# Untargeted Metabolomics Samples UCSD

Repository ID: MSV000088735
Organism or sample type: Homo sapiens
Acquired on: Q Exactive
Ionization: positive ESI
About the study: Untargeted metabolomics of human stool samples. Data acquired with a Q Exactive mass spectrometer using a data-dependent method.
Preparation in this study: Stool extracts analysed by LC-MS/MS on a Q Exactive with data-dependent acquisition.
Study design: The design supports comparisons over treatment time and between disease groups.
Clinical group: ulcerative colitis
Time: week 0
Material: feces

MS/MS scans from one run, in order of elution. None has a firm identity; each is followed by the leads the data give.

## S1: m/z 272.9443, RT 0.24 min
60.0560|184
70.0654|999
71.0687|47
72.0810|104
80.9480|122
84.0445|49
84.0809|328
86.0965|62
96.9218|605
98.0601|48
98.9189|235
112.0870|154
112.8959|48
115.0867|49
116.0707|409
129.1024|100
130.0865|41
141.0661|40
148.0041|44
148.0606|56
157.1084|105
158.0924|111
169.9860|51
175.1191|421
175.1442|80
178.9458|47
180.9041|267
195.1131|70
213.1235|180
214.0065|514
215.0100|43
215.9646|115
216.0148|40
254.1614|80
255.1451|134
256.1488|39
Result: Fragments with one fitting formula: 72.0810 C4H10N+, 70.0654 C4H8N+.

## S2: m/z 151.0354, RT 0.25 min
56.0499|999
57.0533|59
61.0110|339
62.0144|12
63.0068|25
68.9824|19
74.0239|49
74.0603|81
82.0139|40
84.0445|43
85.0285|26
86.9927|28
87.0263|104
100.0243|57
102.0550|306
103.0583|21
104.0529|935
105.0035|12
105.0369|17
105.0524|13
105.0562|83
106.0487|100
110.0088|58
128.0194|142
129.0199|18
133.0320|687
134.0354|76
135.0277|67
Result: Reads as magnesium adduct ion (MgC5H7N2O2+). A better scan would help confirm this. (p = 0.77)

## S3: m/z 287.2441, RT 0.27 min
70.0653|17
72.0810|21
84.0808|21
86.0965|30
96.9218|11
99.0918|13
100.0757|999 = C5H10NO+ (piece *CCCNC(C)=O)
101.0791|51
110.0714|21
112.1121|13
112.8958|25
116.0707|14
129.1023|11
171.1493|924 = C9H19N2O+ (piece *CCCCNCCCNC(C)=O)
172.1526|87
269.2334|44 = C14H29N4O+ (H2O lost)
272.1607|12
287.2441|233 = precursor
Result: Likely N1,N12-Diacetylspermine, CC(=O)NCCCNCCCCNCCCNC(C)=O (C14H30N4O2, [M+H]+). Likely class: Carboximidic acids and derivatives. (p = 0.73).
Ranked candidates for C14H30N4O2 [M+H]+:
- N1,N12-Diacetylspermine, CC(=O)NCCCNCCCCNCCCNC(C)=O (0.73)
- something else (0.27)

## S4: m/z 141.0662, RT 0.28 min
81.0449|193 = C4H5N2+ (C2H4O2 lost)
95.0604|105 = C5H7N2+ (CH2O2 lost)
113.9638|31
123.0554|999 = C6H7N2O+ (H2O lost)
124.0588|65
141.0661|223 = precursor
Result: Tentatively imidazole propionate, O=C(O)CCc1c[nH]cn1 (C6H8N2O2, [M+H]+). (p = 0.53).
Ranked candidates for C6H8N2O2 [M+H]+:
- imidazole propionate, O=C(O)CCc1c[nH]cn1 (0.53)
- 2-(1,2-dihydropyrazin-2-yl)acetic acid, O=C(O)CC1C=NC=CN1 (0.05)
- something else (0.42)

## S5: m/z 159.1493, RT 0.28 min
55.0547|70 = C4H7+ (C4H12N2O lost)
57.0339|39
60.0812|238 = C3H10N+ (C5H9NO lost)
69.0701|34
70.0654|132 = C4H8N+ (C4H11NO lost)
72.0810|61 = C4H10N+ (piece *CCCCN)
72.9373|26
74.0602|27
78.9590|15
83.0492|38
84.0808|15
86.0601|102 = C4H8NO+ (piece *CNC(=O)CC)
86.0965|999 = C5H12N+ (piece *CCCCCN)
87.0998|53
90.9477|11
97.9688|11
101.0598|368
103.1230|48 = C5H15N2+ (piece *NCCCCCN)
113.0084|11
113.0710|94
113.9638|167
114.0550|26
115.0867|14
118.0864|14
131.0192|30
131.9745|36
141.9588|16
142.1228|543 = C8H16NO+ (NH3 lost)
143.1262|53
159.1492|528 = precursor
Result: Likely C3:0 Cadaverine, CCC(=O)NCCCCCN (C8H18N2O, [M+H]+). Likely class: Carboxylic acids and derivatives. (p = 0.87).
Ranked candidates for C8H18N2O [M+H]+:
- C3:0 Cadaverine, CCC(=O)NCCCCCN (0.87)
- something else (0.13)

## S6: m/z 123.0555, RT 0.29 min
56.9652|34
58.0656|9
68.0498|12
70.0128|57
71.0732|9
72.0810|48
79.0180|161 = C5H3O+ (CH4N2 lost)
80.0496|135 = C5H6N+ (HNCO lost)
81.0448|730 = C4H5N2+ (C2H2O lost)
82.0138|24
82.0481|32
84.0809|20
85.0886|23
88.0232|43
95.0603|388 = C5H7N2+ (CO lost)
96.0444|93 = C5H6NO+ (HCN lost)
96.0637|22
99.0552|21
100.0243|64
100.0757|38
105.0368|24
105.0699|20
112.1121|32
118.0349|9
123.0554|999 = precursor
Result: Likely formula C6H6N2O ([M+H]+, ion C6H7N2O+). (p = 0.84).
Ranked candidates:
- 2-Acetylpyrazine, CC(=O)c1cnccn1 as [M+H]+ (0.40)
- imidazole propionate, O=C(O)CCc1c[nH]cn1 as [M+H-H2O]+ (0.07)
- something else (0.53)

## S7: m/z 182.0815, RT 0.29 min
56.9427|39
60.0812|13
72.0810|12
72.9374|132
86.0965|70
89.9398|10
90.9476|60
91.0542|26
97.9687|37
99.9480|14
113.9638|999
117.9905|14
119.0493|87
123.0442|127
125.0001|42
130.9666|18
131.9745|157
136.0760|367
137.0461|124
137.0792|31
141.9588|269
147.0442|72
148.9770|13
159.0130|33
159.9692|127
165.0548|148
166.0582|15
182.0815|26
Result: Composition C9H12NO3+; not identified further. Some main peaks are unassigned, so the spectrum may be mixed.

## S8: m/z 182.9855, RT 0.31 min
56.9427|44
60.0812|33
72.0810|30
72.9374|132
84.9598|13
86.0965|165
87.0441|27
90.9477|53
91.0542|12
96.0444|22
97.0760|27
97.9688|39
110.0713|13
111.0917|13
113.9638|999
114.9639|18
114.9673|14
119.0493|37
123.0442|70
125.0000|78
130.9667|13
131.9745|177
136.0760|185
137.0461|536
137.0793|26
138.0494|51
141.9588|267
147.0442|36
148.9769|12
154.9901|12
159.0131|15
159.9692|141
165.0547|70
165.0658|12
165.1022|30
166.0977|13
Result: Reads as iron adduct ion (FeC5H7N2O2+). (p = 0.77)

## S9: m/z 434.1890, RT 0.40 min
58.0656|25 = C3H8N+
70.0654|120 = C4H8N+
72.0810|259 = C4H10N+
75.0919|26 = C3H11N2+
84.0809|54 = C5H10N+
110.0965|31 = C7H12N+
112.0395|51 = C5H6NO2+
112.1121|55 = C7H14N+
127.0868|219 = C6H11N2O+
129.1024|23 = C6H13N2O+
129.1388|38 = C7H17N2+
151.0868|42 = C8H11N2O+
159.0588|38 = C6H11N2OS+
168.1131|21 = C8H14N3O+
169.0973|523 = C8H13N2O2+
170.1004|36
183.1132|49 = C9H15N2O2+
198.1603|28 = C10H20N3O+
201.0696|291
202.0732|25
222.1604|23 = C12H20N3O+
235.0569|48
240.1709|56 = C12H22N3O2+ (C5H10N2O2S2 lost)
252.0837|30
257.1971|59 = C12H25N4O2+ (C5H7NO2S2 lost)
266.0991|39 = C9H20N3O2S2+ (C8H12N2O2 lost)
272.1426|51 = C12H22N3O2S+ (C5H10N2O2S lost)
289.1689|22 = C12H25N4O2S+ (C5H7NO2S lost)
304.1147|33 = C12H22N3O2S2+ (C5H10N2O2 lost)
306.1302|61 = C12H24N3O2S2+ (C5H8N2O2 lost)
323.1570|132 = C12H27N4O2S2+ (C5H5NO2 lost)
324.1599|26
374.1679|31 = C15H28N5O2S2+ (C2H4O2 lost)
392.1786|37 = C15H30N5O3S2+ (C2H2O lost)
416.1783|71 = C17H30N5O3S2+ (H2O lost)
434.1889|999 = precursor
Result: Likely formula C17H31N5O4S2 ([M+H]+, ion C17H32N5O4S2+). Likely class: Carboxylic acids and derivatives. (p = 0.87)

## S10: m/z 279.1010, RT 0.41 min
56.0499|167 = C3H6N+
61.0111|48 = C2H5S+
72.0810|17
84.0445|608 = C4H6NO+ (C6H13NO4S lost)
84.0809|45 = C5H10N+ (C5H9NO5S lost)
85.0478|21
86.0965|44 = C5H12N+ (C5H7NO5S lost)
87.0554|35
102.0550|188 = C4H8NO2+ (C6H11NO3S lost)
104.0528|281 = C4H10NS+ (C6H9NO5 lost)
110.0714|17
113.0711|17
120.0809|912 = C8H10N+ (C2H9NO5S lost)
121.0840|28
122.0602|23
129.1024|24
130.0501|86 = C5H8NO3+ (C5H11NO2S lost)
133.0320|253 = C5H9O2S+ (C5H10N2O3 lost)
133.0610|266 = C4H9N2O3+ (C6H10O2S lost)
139.0868|17
150.0585|962 = C5H12NO2S+ (C5H7NO3 lost)
151.0617|56
152.0541|23
167.0816|999 = C8H11N2O2+ (C2H8O3S lost)
168.0850|84
185.0927|17
195.0766|41 = C9H11N2O3+ (CH8O2S lost)
213.0872|691 = C9H13N2O4+ (CH6OS lost)
214.0908|73
215.0849|179 = C9H15N2O2S+ (CH2O2 + H2O lost)
243.0797|129 = C10H15N2O3S+ (2 H2O lost)
260.1060|21
261.0903|539 = C10H17N2O4S+ (H2O lost)
262.0940|54
262.1290|32
263.1029|77
Result: [M+H]+ of C10H18N2O5S; a weak lead is Glu-Met, CSCCC(NC(=O)C(N)CCC(=O)O)C(=O)O or something close to it. (p = 0.51).
Ranked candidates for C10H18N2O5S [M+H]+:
- Glu-Met, CSCCC(NC(=O)C(N)CCC(=O)O)C(=O)O (0.51)
- gamma-Glutamylmethionine, CSCCC(NC(=O)CCC(N)C(=O)O)C(=O)O (0.05)
- something else (0.44)

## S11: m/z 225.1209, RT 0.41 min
60.0812|31 = C3H10N+ (C6H8NNaO3 lost)
70.0653|50 = C4H8N+ (C5H10NNaO3 lost)
72.0810|89 = C4H10N+ (C5H8NNaO3 lost)
73.0286|32 = C3H5O2+ (C6H13N2NaO lost)
74.0061|42
82.0652|169 = C5H8N+ (C4H10NNaO3 lost)
83.0491|23 = C5H7O+ (C4H11N2NaO2 lost)
83.0604|33 = C4H7N2+ (C5H11NaO3 lost)
84.0445|39 = C4H6NO+ (C5H12NNaO2 lost)
84.0808|65 = C5H10N+ (C4H8NNaO3 lost)
86.0964|85 = C5H12N+ (C4H6NNaO3 lost)
89.1073|36 = C4H13N2+ (C5H5NaO3 lost)
90.9764|39
110.0714|100
112.0368|166 = C3H7NNaO2+ (C6H11NO lost)
116.0707|114 = C5H10NO2+ (C4H8NNaO lost)
120.0115|42
120.0809|34 = C8H10N+ (CH8NNaO3 lost)
124.9524|47
136.9724|24
137.0462|29
138.9642|25
154.0838|56 = C6H13NNaO2+ (C3H5NO lost)
156.0767|97
156.9748|29
165.0543|26
177.0327|44
180.0883|99
181.1335|27
184.9695|46
191.0816|30
196.9737|135
208.0966|33
209.0921|48
209.1286|117
225.1210|999 = precursor
Result: Likely formula C9H18N2O3 ([M+Na]+, ion C9H18N2NaO3+). A better scan would help confirm this. (p = 0.89).
Ranked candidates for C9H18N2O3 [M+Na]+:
- Ala-Leu, CC(C)CC(NC(=O)C(C)N)C(=O)O (0.08)
- Leu-ala, CC(C)CC(N)C(=O)NC(C)C(=O)O (0.07)
- Ala-Ile, CCC(C)C(NC(=O)C(C)N)C(=O)O (0.04)
- H-ile-ala-oh, CCC(C)C(N)C(=O)NC(C)C(=O)O (0.03)
- something else (0.78)

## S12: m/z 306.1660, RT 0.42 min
56.0499|66 = C3H6N+
60.0448|109 = C2H6NO+
70.0654|566 = C4H8N+
72.0810|291 = C4H10N+
74.0603|79 = C3H8NO+
84.0445|471 = C4H6NO+
84.0809|149 = C5H10N+
86.0965|194 = C5H12N+
98.0600|96 = C5H8NO+
102.0551|84 = C4H8NO2+
104.0530|106
110.0714|521 = C5H8N3+ (C7H16O6 lost)
111.0749|91
113.0711|147 = C5H9N2O+ (C7H15NO5 lost)
115.0868|72 = C5H11N2O+ (C7H13NO5 lost)
116.0707|290 = C5H10NO2+ (C7H14N2O4 lost)
118.0863|166 = C5H12NO2+ (C7H12N2O4 lost)
129.1025|89 = C6H13N2O+ (C6H11NO5 lost)
133.0319|68
136.0621|94
141.0663|70 = C6H9N2O2+ (C6H15NO4 lost)
143.0817|255 = C6H11N2O2+ (C6H13NO4 lost)
150.0585|100
152.0568|125
159.0763|68 = C6H11N2O3+ (C6H13NO3 lost)
161.0921|260 = C6H13N2O3+ (C6H11NO3 lost)
169.1337|93 = C9H17N2O+ (C3H7NO5 lost)
173.1286|259 = C8H17N2O2+ (C4H7NO4 lost)
175.0020|71
175.0228|999 = C4H5N3O5+•
189.0872|272 = C7H13N2O4+ (C5H11NO2 lost)
201.1235|84 = C9H17N2O3+ (C3H7NO3 lost)
209.0897|94
215.1388|140 = C10H19N2O3+ (C2H5NO3 lost)
288.1556|87 = C12H22N3O5+ (H2O lost)
290.1167|247
Result: Likely formula C12H23N3O6 ([M+H]+, ion C12H24N3O6+). (p = 0.82).
Ranked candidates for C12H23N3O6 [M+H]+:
- Ser-Thr-Val, CC(C)C(NC(=O)C(NC(=O)C(N)CO)C(C)O)C(=O)O (0.11)
- something else (0.89)

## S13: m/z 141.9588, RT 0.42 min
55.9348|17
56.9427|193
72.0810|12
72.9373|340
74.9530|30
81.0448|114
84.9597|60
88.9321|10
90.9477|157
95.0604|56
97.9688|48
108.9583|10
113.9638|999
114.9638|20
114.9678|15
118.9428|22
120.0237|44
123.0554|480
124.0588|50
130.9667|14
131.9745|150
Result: Reads as iron adduct ion (FeC3H4NO2+). (p = 0.97)

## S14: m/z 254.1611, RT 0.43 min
60.0448|25
72.0810|23
84.0808|27
86.0965|11
87.0441|30
89.0598|21
101.0598|16
106.0499|16
110.0714|91 = C5H8N3+ (C6H12N2O2 lost)
113.9638|118
118.0863|55 = C5H12NO2+ (C6H8N4 lost)
120.0810|999 = C8H10N+ (C3H10N4O2 lost)
121.0842|194
122.0877|13
129.1025|13
131.9744|14
133.0860|14
136.0760|89 = C8H10NO+ (C3H10N4O lost)
137.0461|52 = C5H5N4O+ (C6H15NO lost)
137.0792|11
156.0768|41 = C6H10N3O2+ (C5H10N2 lost)
165.0547|54
166.0579|13
167.1184|10
182.0815|72
183.0850|15
194.1289|28
195.1132|152 = C10H15N2O2+ (CH5N3 lost)
196.1169|11
213.9800|12
235.1186|10
237.1346|18
239.1494|13
254.1611|166 = precursor
Result: Tentative composition C11H20N5O2+. A better scan would help confirm this. (p = 0.72).
Ranked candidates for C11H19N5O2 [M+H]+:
- Verpacamide A, NC(N)=NCCCC1NC(=O)C2CCCN2C1=O (0.25)
- something else (0.75)

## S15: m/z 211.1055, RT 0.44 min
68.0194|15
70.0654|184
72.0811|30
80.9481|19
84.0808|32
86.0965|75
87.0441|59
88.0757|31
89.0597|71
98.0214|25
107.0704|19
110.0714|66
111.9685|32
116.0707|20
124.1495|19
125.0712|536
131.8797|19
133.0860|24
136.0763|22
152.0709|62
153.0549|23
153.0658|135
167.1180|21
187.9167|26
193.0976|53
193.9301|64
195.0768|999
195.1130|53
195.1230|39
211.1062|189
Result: Composition C8H16N2NaO3+; not identified further. A better scan would help confirm this.
